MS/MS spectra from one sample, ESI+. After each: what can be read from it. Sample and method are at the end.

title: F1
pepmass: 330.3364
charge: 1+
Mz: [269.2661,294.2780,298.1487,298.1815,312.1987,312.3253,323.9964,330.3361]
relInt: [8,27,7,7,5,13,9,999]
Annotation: Best ion formula, uncertain: C20H44NO2+. RT 538 s.

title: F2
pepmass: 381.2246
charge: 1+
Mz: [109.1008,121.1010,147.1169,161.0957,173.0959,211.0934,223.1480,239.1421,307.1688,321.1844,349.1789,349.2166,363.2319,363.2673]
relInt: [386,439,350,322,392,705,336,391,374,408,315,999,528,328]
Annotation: Fragments with one fitting formula: 121.1010 C9H13+, 109.1008 C8H13+. No confident formula. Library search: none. RT 601 s.

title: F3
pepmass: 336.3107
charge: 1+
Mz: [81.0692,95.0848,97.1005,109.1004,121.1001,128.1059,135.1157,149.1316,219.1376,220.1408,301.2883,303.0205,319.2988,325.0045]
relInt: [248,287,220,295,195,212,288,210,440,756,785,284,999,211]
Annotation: Best ion formula, uncertain: C18H42NO4+. This ion alone may not settle the call. RT 612 s.

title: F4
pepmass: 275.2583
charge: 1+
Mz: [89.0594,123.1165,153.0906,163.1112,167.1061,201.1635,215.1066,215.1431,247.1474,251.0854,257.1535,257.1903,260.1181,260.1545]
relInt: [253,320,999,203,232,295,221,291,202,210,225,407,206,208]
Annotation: The ion is C16H35O3+. A better scan would help confirm this. RT 614 s.

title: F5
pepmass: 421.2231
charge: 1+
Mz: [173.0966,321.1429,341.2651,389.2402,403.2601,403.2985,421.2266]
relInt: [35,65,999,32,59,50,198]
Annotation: [M+Na]+ of C18H38O7S; a weak lead is 2-[2-(2-dodecoxyethoxy)ethoxy]ethyl hydrogen sulfate, CCCCCCCCCCCCOCCOCCOCCOS(=O)(=O)O or something close to it. A better scan would help confirm this. (p = 0.68). RT 623 s.
Peak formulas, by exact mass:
341.2651 C18H38NaO4+
Candidates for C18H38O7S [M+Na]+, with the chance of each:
2-[2-(2-dodecoxyethoxy)ethoxy]ethyl hydrogen sulfate, CCCCCCCCCCCCOCCOCCOCCOS(=O)(=O)O, p=0.68
not listed, p=0.32

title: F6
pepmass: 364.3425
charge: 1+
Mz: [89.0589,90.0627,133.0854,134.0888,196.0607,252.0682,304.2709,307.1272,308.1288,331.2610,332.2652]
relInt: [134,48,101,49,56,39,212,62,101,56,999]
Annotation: The ion is C20H46NO4+. A better scan would help confirm this. RT 647 s.

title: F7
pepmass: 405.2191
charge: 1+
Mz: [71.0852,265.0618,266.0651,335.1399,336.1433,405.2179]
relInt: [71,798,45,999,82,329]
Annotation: Likely formula C23H33O4P ([M+H]+, ion C23H34O4P+). (p = 0.87). RT 675 s.
Peak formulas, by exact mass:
405.2179 precursor
335.1399 C18H24O4P+
265.0618 C13H14O4P+
71.0852 C5H11+
Candidates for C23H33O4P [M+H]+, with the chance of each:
CCC(C)(C)c1ccc(OP(=O)(OC)Oc2ccc(C(C)(C)CC)cc2)cc1 (in silico), p=0.17
not listed, p=0.83

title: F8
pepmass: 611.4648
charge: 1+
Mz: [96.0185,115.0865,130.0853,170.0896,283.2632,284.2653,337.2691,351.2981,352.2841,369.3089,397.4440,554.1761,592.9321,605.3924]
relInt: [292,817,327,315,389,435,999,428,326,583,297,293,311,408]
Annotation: Fragments with one fitting formula: 130.0853 C6H12NO2+, 115.0865 C5H11N2O+, 96.0185 C3H2N3O+. No confident formula. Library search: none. RT 714 s.

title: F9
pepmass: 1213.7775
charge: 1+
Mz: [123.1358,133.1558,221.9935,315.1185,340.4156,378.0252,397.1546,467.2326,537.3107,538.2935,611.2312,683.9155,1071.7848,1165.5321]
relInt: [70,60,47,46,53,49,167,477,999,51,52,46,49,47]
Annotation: Best ion formula, uncertain: C76H111O8P2+. This ion alone may not settle the call. Some main peaks are unassigned, so the spectrum may be mixed. RT 788 s.

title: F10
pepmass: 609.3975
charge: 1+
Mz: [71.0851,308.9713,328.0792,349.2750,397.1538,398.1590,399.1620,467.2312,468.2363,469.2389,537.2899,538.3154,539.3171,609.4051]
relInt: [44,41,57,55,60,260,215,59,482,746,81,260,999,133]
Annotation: Best ion formula, uncertain: C38H56O4P+. What was isolated is the M+2 isotope of that ion. RT 790 s.

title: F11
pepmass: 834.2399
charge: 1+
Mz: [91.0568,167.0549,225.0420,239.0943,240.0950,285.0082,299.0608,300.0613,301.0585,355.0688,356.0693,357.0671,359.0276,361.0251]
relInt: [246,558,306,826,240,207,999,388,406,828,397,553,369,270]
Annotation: No confident formula. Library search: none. RT 828 s.

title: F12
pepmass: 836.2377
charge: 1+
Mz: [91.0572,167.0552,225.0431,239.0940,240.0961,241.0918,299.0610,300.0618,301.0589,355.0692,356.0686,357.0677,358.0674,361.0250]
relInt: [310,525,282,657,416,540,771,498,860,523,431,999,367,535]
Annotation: Fragments with one fitting formula: 167.0552 C6H7N4O2+. No confident formula. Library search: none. RT 831 s.

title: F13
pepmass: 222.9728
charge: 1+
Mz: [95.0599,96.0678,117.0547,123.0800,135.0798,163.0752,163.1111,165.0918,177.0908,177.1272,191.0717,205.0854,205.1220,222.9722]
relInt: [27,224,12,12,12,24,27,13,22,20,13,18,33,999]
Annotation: No confident formula. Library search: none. RT 868 s.

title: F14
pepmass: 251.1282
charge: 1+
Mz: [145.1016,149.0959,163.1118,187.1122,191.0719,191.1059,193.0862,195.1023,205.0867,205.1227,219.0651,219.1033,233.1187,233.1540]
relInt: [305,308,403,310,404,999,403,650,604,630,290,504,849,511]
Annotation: Precursor loses CH2O2 to 205.1227, C2H4O2 to 191.1059, CH2O2 + H2O to 187.1122. Fragments with one fitting formula: 149.0959 C10H13O+. No confident formula. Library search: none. RT 900 s.

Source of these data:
Source given for the study: environmental samples
Acquired on: LTQ Orbitrap Elite
Study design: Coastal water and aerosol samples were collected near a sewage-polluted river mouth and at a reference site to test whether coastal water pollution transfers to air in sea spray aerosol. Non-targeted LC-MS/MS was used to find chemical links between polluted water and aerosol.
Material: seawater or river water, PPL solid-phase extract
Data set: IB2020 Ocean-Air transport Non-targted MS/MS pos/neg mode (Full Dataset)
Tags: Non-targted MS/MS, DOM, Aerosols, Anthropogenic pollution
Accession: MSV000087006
